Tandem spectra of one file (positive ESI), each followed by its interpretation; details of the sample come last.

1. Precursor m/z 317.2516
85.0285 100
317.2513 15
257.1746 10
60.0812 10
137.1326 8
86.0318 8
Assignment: Ion formula C17H34NO4+; adduct and structure open. Class: Fatty Acyls. The selected precursor is its M+1 isotope peak. Estimated probability 0.92. tR 4.4 min.

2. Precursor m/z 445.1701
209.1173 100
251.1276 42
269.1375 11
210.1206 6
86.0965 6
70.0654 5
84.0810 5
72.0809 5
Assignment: Likely formula C20H28O11 ([M+H]+, ion C20H29O11+). Estimated probability 0.90. tR 4.5 min.
Peak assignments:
m/z 209.1173 C12H17O3+
m/z 251.1276 C14H19O4+ (loss of C6H10O7)
m/z 269.1375 C14H21O5+ (loss of C6H8O6)
Candidates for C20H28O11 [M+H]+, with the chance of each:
0.11 CCCCCc1oc(CCC(=O)OC2OC(C(=O)O)C(O)C(O)C2O)c(C(=O)O)c1C (in silico)
0.89 other

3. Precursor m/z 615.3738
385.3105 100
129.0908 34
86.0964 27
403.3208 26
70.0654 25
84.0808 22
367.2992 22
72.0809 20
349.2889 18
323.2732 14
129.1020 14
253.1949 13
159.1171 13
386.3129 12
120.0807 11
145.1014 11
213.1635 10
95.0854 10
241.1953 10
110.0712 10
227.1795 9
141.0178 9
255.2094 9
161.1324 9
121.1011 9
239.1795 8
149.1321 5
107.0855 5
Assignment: Fragments with one fitting formula: 161.1324 C12H17+, 159.1171 C12H15+, 149.1321 C11H17+, 145.1014 C11H13+, 129.1020 C6H13N2O+, 129.0908 C7H13O2+, 121.1011 C9H13+, 120.0807 C8H10N+, 110.0712 C5H8N3+, 107.0855 C8H11+, 95.0854 C7H11+, 86.0964 C5H12N+, 84.0808 C5H10N+, 72.0809 C4H10N+, 70.0654 C4H8N+. Commonly read as 86.0964 (leucine or isoleucine immonium), 84.0808 (lysine or pipecolate immonium), 70.0654 (proline immonium), though other structures fit. No confident formula. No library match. tR 4.5 min.

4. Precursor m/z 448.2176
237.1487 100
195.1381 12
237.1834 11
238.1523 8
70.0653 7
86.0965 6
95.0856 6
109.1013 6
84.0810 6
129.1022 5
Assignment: Likely formula C20H30O10 ([M+NH4]+, ion C20H34NO10+). Estimated probability 0.84. tR 4.3 min.
Peak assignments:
m/z 95.0856 C7H11+
m/z 109.1013 C8H13+
m/z 195.1381 C12H19O2+
m/z 237.1487 C14H21O3+

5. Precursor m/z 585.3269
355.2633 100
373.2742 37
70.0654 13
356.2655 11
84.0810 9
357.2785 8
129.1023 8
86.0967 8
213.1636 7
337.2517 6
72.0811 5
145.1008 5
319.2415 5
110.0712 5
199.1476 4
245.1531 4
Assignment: Fragments with one fitting formula: 129.1023 C6H13N2O+, 86.0967 C5H12N+, 84.0810 C5H10N+, 72.0811 C4H10N+, 70.0654 C4H8N+. No confident formula. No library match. tR 4.5 min.

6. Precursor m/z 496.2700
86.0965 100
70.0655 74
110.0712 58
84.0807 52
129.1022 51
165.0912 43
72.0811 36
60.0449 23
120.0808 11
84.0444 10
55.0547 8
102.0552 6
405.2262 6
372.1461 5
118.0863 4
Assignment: Fragments with one fitting formula: 165.0912 C10H13O2+, 129.1022 C6H13N2O+, 120.0808 C8H10N+, 110.0712 C5H8N3+, 102.0552 C4H8NO2+, 86.0965 C5H12N+, 84.0807 C5H10N+, 84.0444 C4H6NO+, 72.0811 C4H10N+, 70.0655 C4H8N+, 60.0449 C2H6NO+, 55.0547 C4H7+. Commonly read as 110.0712 (histidine immonium), 86.0965 (leucine or isoleucine immonium), 84.0807 (lysine or pipecolate immonium), though other structures fit. Tentative formulas, best first: C30H34N5O2+ (score 0.11, explains 94%). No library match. tR 4.4 min.

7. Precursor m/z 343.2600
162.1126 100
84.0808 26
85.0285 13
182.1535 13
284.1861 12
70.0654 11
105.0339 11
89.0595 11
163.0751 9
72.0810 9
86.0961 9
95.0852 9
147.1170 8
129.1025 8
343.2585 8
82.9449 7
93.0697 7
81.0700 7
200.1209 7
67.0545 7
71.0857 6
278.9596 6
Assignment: Precursor loses C3H9N to 284.1861. Fragments with one fitting formula: 162.1126 C7H16NO3+, 147.1170 C11H15+, 129.1025 C6H13N2O+, 95.0852 C7H11+, 93.0697 C7H9+, 89.0595 C4H9O2+, 86.0961 C5H12N+, 85.0285 C4H5O2+, 84.0808 C5H10N+, 81.0700 C6H9+, 72.0810 C4H10N+, 71.0857 C5H11+, 70.0654 C4H8N+, 67.0545 C5H7+. Commonly read as 84.0808 (lysine or pipecolate immonium), though other structures fit. Tentative formulas, best first: C18H35N2O4+ (score 0.16, explains 92%). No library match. tR 4.4 min.

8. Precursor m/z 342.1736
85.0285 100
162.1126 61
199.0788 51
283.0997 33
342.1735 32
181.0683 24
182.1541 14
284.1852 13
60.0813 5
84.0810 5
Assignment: Precursor loses C3H9N to 283.0997. Tentative formulas, best first: C17H28NO4S+ (score 0.74, explains 90%). The first would be C17H27NO4S as [M+H]+. If C17H28NO4S+: fragments: 284.1852 C15H26NO4+, 283.0997 C14H19O4S+, 199.0788 C10H15O2S+, 182.1541 C11H20NO+, 181.0683 C10H13OS+, 162.1126 C7H16NO3+, 85.0285 C4H5O2+, 84.0810 C5H10N+, 60.0813 C3H10N+. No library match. tR 4.3 min.

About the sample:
Sample origin: Homo sapiens
Instrument: Q Exactive
Preparation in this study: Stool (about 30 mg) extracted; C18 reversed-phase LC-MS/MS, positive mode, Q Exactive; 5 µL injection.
Material: feces
Clinical group: inflammatory bowel disease
Method: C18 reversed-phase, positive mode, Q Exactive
Data set: SEED - Hyperbaric
